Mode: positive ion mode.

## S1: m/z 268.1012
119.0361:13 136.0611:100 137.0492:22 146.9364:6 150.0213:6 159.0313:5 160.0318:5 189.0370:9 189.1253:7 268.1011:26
Tentatively Adenosine, Nc1ncnc2c1ncn2C1OC(CO)C(O)C1O or a related isomer (C10H13N5O4, [M+H]+). Likely class: Purine nucleosides. A better scan would help confirm this. It comes off at 35 s.
Peak formulas, by exact mass: 119.0361: C5H3N4+ (C5H11NO4 lost); 136.0611: C5H6N5+ (C5H8O4 lost); 268.1011: C10H14N5O4+ (precursor)
Structure candidates for C10H13N5O4 [M+H]+, most likely first: Adenosine, Nc1ncnc2c1ncn2C1OC(CO)C(O)C1O, p=18%; 2-(6-aminopurin-9-yl)-5-methoxyoxolane-3,4-diol, COC1OC(n2cnc3c(N)ncnc32)C(O)C1O, p=9%; none of these, p=73%

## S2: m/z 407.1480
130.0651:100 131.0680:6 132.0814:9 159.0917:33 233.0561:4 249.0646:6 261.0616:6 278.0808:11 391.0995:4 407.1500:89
Ion C25H19N4O2+, likely [M+H]+ of C25H18N4O2; structure open. It comes off at 275 s.
Peak formulas, by exact mass: 130.0651: C9H8N+; 132.0814: C9H10N+; 159.0917: C10H11N2+; 249.0646: C15H9N2O2+ (C10H10N2 lost); 407.1500: C25H19N4O2+ (precursor)
Structure candidates for C25H18N4O2 [M+H]+, most likely first: Asperlicin C, O=C1NC(Cc2c[nH]c3ccccc23)c2nc3ccccc3c(=O)n2-c2ccccc21, p=49%; O=C1c2ccccc2-n2c(nc3ccccc3c2=O)C2CC3c4ccccc4NC3N12 (in silico), p=3%; none of these, p=48%

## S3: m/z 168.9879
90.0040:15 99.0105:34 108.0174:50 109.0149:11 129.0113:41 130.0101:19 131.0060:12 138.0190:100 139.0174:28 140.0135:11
Reads as magnesium adduct ion (MgC6H6O2Cl+). It comes off at 43 s.

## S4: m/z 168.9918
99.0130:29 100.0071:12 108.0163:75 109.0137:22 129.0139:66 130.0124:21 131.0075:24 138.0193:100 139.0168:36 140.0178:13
Reads as magnesium adduct ion (MgC6H6O2Cl+). It comes off at 41 s.

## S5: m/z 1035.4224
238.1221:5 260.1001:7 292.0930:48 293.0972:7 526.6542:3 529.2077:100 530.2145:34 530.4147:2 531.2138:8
Ion formula C64H60N4NaO8+; adduct and structure open. Some main peaks are unassigned, so the spectrum may be mixed. It comes off at 388 s.

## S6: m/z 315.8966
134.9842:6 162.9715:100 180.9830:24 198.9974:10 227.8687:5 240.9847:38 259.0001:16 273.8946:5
Reads as inorganic or metal-containing ion. It comes off at 634 s.

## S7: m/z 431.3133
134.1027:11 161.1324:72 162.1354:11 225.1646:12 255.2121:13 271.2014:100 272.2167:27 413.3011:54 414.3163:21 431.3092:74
Neutral losses: H2O to 413.3011. No confident formula. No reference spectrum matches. It comes off at 452 s.

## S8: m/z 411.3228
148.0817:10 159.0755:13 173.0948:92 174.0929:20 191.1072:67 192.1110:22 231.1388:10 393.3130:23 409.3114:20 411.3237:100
Ion formula C28H43O2+; adduct and structure open. Likely class: Steroids and steroid derivatives. It comes off at 538 s.
Peak formulas, by exact mass: 173.0948: C12H13O+; 191.1072: C12H15O2+; 231.1388: C15H19O2+ (C13H24 lost); 393.3130: C28H41O+ (H2O lost); 411.3237: C28H43O2+ (precursor)
Structure candidates, most likely first: Ergosterol peroxide, CC(C)C(C)C=CC(C)C1CCC2C1(C)CCC1C23C=CC2(CC(O)CCC12C)OO3 as [M+H-H2O]+, p=30%; (6alpha,22E)-6-Hydroxy-4,7,22-ergostatrien-3-one, CC(C)C(C)C=CC(C)C1CCC2C3=CC(O)C4=CC(=O)CCC4(C)C3CCC21C as [M+H]+, p=5%; cyathisterone, CC(C)C(C)C=CC(C)C1CCC2C3=CC(=O)C4CC(=O)CCC4(C)C3CCC21C as [M+H]+, p=4%; none of these, p=61%

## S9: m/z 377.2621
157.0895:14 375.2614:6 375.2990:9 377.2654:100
Best ion formula, uncertain: C21H38NaO4+. Another ion of the same compound would help confirm this. It comes off at 473 s.

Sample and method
Organism listed for the study: Fungi
Instrument: maXis
Study design: A collection of fungal isolates from varied environments profiled by LC-MS on a maXis instrument for the GNPS platform.
Sample metadata: method: maXis
Dataset: Fungi Collection
Keywords: Fungi
MassIVE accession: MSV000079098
